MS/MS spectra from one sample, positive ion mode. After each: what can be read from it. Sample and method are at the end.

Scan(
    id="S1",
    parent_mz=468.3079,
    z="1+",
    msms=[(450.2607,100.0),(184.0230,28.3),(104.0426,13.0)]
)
Best ion formula, uncertain: C22H47NO7P+. A better scan would help confirm this. Some main peaks are unassigned, so the spectrum may be mixed. Retention 6.3 min.

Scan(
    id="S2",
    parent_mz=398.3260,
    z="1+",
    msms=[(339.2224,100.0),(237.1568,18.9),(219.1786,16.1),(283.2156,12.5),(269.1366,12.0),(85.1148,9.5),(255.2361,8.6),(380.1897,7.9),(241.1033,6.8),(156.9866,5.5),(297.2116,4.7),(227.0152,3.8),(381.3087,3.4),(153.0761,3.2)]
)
Ion formula C23H44NO4+; adduct and structure open. A better scan would help confirm this. Some main peaks are unassigned, so the spectrum may be mixed. Retention 6.4 min.

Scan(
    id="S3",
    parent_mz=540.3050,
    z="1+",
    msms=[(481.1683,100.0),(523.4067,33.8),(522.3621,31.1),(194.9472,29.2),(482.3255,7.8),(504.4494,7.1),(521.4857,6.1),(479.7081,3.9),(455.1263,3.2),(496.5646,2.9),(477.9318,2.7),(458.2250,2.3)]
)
Ion formula C26H48NNaO7P+; adduct and structure open. A better scan would help confirm this. Some main peaks are unassigned, so the spectrum may be mixed. Retention 6.4 min.

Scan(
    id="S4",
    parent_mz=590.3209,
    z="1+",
    msms=[(146.9818,100.0,"C2H5NaO4P+"),(531.2482,80.4,"C27H41NaO7P+"),(407.2556,51.0),(385.2737,42.7,"C25H37O3+"),(133.0859,11.9),(291.2316,9.7,"C19H31O2+"),(590.3204,6.7,"C30H50NNaO7P+ precursor"),(247.2056,6.1,"C17H27O+"),(165.0907,5.1,"C10H13O2+"),(104.1068,4.8,"C5H14NO+"),(487.1282,4.4),(121.0648,3.0),(177.1122,2.9),(209.1179,2.1)]
)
Probably LPC 22:6, C30H50NO7P, as [M+Na]+. Estimated probability 0.76. Retention 6.5 min.

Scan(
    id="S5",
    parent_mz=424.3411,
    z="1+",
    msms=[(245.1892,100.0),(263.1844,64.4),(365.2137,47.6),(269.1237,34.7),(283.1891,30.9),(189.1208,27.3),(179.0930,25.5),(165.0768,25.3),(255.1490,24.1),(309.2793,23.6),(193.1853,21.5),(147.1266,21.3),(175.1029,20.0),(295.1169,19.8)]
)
Best ion formula, uncertain: C25H46NO4+. A better scan would help confirm this. Retention 6.7 min.

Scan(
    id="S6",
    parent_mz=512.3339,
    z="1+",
    msms=[(184.0733,100.0,"C5H15NO4P+"),(104.1068,81.2,"C5H14NO+"),(512.3347,52.9,"C24H51NO8P+ precursor"),(494.3242,12.4,"C24H49NO7P+"),(258.1098,4.7,"C8H21NO6P+"),(329.2686,2.6)]
)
A weak lead: LPC 16:0;O, C24H50NO8P, [M+H]+. Estimated probability 0.99. Retention 6.7 min.

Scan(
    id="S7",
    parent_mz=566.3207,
    msms=[(507.2479,100.0,"C25H41NaO7P+"),(104.1068,38.5,"C5H14NO+"),(566.3220,11.6,"C28H50NNaO7P+ precursor"),(508.2504,7.8),(146.9819,5.1,"C2H5NaO4P+"),(383.2561,2.0)]
)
Probably LPC 20:4, C28H50NO7P, as [M+Na]+. Estimated probability 0.89. Retention 6.8 min.

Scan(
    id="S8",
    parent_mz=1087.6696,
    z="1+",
    msms=[(184.0733,100.0,"C5H15NO4P+"),(544.3394,70.3),(104.1068,53.9,"C5H14NO+"),(526.3290,16.0),(124.9998,4.0),(258.1100,3.4)]
)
Best ion formula, uncertain: C56H101N2O14P2+. Estimated probability 0.59. Retention 6.8 min.

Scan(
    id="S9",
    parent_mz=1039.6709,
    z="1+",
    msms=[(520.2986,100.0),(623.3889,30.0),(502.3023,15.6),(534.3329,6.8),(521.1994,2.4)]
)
Best ion formula, uncertain: C52H101N2O14P2+. A better scan would help confirm this. Some main peaks are unassigned, so the spectrum may be mixed. Retention 6.9 min.

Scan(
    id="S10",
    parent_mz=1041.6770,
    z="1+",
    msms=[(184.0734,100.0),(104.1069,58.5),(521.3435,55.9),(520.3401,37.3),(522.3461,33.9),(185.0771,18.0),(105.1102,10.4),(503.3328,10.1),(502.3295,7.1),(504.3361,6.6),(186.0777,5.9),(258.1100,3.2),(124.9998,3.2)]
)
Best ion formula, uncertain: C52H101N2O14P2+. What was isolated is the M+2 isotope of that ion. Estimated probability 0.80. Retention 6.9 min.

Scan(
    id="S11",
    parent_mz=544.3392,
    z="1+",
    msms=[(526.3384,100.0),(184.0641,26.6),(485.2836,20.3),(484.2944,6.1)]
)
Ion formula C28H51NO7P+; adduct and structure open. A better scan would help confirm this. Some main peaks are unassigned, so the spectrum may be mixed. Retention 7.0 min.

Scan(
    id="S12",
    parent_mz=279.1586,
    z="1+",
    msms=[(149.0232,100.0,"C8H5O3+"),(240.0987,5.2),(104.1069,5.0),(184.0734,4.9),(95.0850,3.3),(236.2360,2.6),(109.1005,2.5),(261.2215,2.1),(200.7955,2.1),(137.1322,2.0)]
)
Tentatively Dibutyl phthalate, CCCCOC(=O)c1ccccc1C(=O)OCCCC or a related isomer (C16H22O4, [M+H]+). Likely class: Benzene and substituted derivatives. Estimated probability 0.51. Retention 7.0 min.
Structure candidates for C16H22O4 [M+H]+, most likely first: Dibutyl phthalate, CCCCOC(=O)c1ccccc1C(=O)OCCCC (51%); Diisobutyl phthalate, CC(C)COC(=O)c1ccccc1C(=O)OCC(C)C (7%); MEHP, CCCCC(CC)COC(=O)c1ccccc1C(=O)O (5%); something else (37%)

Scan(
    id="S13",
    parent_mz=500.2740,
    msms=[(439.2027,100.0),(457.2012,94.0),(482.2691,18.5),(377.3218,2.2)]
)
Ion formula C23H44NNaO7P+; adduct and structure open. A better scan would help confirm this. Some main peaks are unassigned, so the spectrum may be mixed. Retention 7.1 min.

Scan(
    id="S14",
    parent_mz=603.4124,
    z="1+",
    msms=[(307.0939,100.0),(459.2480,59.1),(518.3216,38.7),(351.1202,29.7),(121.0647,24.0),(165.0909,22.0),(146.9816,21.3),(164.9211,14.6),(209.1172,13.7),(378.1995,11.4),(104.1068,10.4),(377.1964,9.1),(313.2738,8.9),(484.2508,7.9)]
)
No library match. No formula scored well. Fragments with one fitting formula: 121.0647 C8H9O+, 104.1068 C5H14NO+. Retention 7.2 min.

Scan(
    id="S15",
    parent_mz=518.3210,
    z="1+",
    msms=[(146.9818,100.0,"C2H5NaO4P+"),(459.2483,99.4,"C21H41NaO7P+"),(313.2738,72.9,"C19H37O3+"),(518.3216,20.8,"C24H50NNaO7P+ precursor"),(335.2558,3.4),(104.1068,2.1)]
)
A weak lead: LPC 16:0, C24H50NO7P, [M+Na]+. Estimated probability 0.64. Retention 7.3 min.

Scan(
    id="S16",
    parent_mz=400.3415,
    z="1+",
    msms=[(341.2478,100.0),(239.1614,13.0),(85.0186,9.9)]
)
Ion formula C23H46NO4+; adduct and structure open. A better scan would help confirm this. Some main peaks are unassigned, so the spectrum may be mixed. Retention 7.3 min.

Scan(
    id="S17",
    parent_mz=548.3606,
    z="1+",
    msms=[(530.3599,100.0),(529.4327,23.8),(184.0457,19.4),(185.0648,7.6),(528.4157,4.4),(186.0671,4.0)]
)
Best ion formula, uncertain: C28H53NO7P+. What was isolated is the M+2 isotope of that ion. Retention 7.4 min.

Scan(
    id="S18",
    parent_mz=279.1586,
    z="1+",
    msms=[(149.0232,100.0,"C8H5O3+"),(95.0854,5.1,"C7H11+"),(137.1329,3.5),(236.2376,3.2),(222.2225,3.0),(109.1008,2.9),(123.1174,2.9),(261.2207,2.4)]
)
Ion C16H23O4+, likely [M+H]+ of C16H22O4; structure open. Likely class: Benzene and substituted derivatives. A better scan would help confirm this. Estimated probability 0.83. Retention 7.4 min.
Structure candidates for C16H22O4 [M+H]+, most likely first: Diisobutyl phthalate, CC(C)COC(=O)c1ccccc1C(=O)OCC(C)C (27%); Dibutyl phthalate, CCCCOC(=O)c1ccccc1C(=O)OCCCC (8%); Octyl hydrogen phthalate, CCCCCCCCOC(=O)c1ccccc1C(=O)O (6%); something else (59%)

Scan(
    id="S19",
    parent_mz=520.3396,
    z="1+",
    msms=[(502.3034,100.0,"C26H47O7P+•"),(461.2278,46.3),(184.0276,22.8,"C8H9O3P+•"),(460.2327,19.3),(264.2014,2.4)]
)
Ion formula C26H51NO7P+; adduct and structure open. Likely class: Glycerophospholipids. A better scan would help confirm this. Estimated probability 0.98. Retention 7.4 min.

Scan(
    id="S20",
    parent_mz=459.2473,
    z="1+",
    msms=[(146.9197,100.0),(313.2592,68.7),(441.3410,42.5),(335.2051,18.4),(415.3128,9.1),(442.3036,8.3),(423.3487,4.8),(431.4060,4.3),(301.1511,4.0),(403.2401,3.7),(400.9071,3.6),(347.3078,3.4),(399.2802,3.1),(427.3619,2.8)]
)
Best ion formula, uncertain: C21H41NaO7P+. A better scan would help confirm this. Some main peaks are unassigned, so the spectrum may be mixed. Retention 7.4 min.

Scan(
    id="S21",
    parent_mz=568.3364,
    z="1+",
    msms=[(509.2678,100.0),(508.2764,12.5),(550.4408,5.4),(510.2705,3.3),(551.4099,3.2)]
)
Best ion formula, uncertain: C28H52NNaO7P+. Retention 7.5 min.

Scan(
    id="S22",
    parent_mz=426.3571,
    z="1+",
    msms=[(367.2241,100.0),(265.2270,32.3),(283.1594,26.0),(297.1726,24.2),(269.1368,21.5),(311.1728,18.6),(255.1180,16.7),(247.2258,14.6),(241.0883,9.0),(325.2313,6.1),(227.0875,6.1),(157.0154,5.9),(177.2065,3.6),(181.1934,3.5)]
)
Best ion formula, uncertain: C25H48NO4+. A better scan would help confirm this. Some main peaks are unassigned, so the spectrum may be mixed. Retention 7.5 min.

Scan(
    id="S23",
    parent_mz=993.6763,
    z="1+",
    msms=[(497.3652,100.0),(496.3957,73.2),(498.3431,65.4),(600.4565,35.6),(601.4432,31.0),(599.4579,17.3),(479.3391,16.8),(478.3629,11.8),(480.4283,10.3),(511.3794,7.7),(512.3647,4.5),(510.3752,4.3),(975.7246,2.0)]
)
Best ion formula, uncertain: C48H101N2O14P2+. What was isolated is the M+2 isotope of that ion. Estimated probability 0.87. Retention 7.6 min.

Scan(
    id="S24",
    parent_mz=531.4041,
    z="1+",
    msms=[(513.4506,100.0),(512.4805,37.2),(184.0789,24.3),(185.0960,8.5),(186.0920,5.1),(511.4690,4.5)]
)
Best ion formula, uncertain: C33H55O5+. A better scan would help confirm this. Some main peaks are unassigned, so the spectrum may be mixed. Retention 7.8 min.

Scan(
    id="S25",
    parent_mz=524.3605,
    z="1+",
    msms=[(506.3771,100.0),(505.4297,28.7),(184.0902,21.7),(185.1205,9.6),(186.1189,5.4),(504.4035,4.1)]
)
Ion formula C26H53NO7P+; adduct and structure open. What was isolated is the M+2 isotope of that ion. Retention 7.8 min.

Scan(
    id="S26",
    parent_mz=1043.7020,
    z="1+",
    msms=[(522.3554,100.0),(184.0733,90.4,"C5H15NO4P+"),(104.1068,50.5,"C5H14NO+"),(504.3448,17.6),(258.1098,2.8),(124.9998,2.7),(339.2895,2.3)]
)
Ion formula C52H105N2O14P2+; adduct and structure open. Likely class: Glycerophospholipids. Estimated probability 0.99. Retention 7.8 min.

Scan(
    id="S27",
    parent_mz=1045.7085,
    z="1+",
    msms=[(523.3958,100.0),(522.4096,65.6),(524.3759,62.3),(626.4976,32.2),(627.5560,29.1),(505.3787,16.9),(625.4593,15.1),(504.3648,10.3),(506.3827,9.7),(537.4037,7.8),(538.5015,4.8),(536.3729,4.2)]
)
Best ion formula, uncertain: C52H105N2O14P2+. What was isolated is the M+2 isotope of that ion. Retention 7.9 min.

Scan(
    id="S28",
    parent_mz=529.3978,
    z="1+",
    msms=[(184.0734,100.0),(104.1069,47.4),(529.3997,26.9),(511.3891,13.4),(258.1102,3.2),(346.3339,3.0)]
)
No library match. Formula candidates: C32H53N2O4+ (89% of fragment height); C25H58N2O7P+ (96% of fragment height). Top candidate: [M+H]+ of C32H52N2O4. Assuming C32H53N2O4+: main product ions: 511.3891 C32H51N2O3+, 104.1069 C5H14NO+. Neutral losses: H2O to 511.3891. Retention 7.9 min.

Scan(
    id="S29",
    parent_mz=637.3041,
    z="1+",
    msms=[(581.2432,100.0,"C29H43O8P2+"),(525.1808,40.8,"C25H35O8P2+"),(582.2475,23.8),(393.0868,19.6,"C15H23O8P2+"),(637.3062,13.8,"C33H51O8P2+ precursor"),(526.1843,8.6),(337.0242,8.3,"C11H15O8P2+"),(469.1184,5.0,"C21H27O8P2+"),(394.0899,2.1)]
)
Best ion formula, uncertain: C33H51O8P2+. Estimated probability 0.58. Retention 7.9 min.
Structure candidates for C33H50O8P2 [M+H]+, most likely first: CC(C)(C)c1ccc(OP2(=O)OCC3(CO2)COP(=O)(Oc2ccc(C(C)(C)C)cc2C(C)(C)C)OC3)c(C(C)(C)C)c1 (47%); something else (53%)

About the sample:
MS platform: LTQ Velos ETD
Study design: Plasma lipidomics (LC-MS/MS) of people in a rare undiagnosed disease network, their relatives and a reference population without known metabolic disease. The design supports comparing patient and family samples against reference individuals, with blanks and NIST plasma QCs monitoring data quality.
This injection: run type: pooled QC; method: LC-MS/MS lipidomics positive mode
Data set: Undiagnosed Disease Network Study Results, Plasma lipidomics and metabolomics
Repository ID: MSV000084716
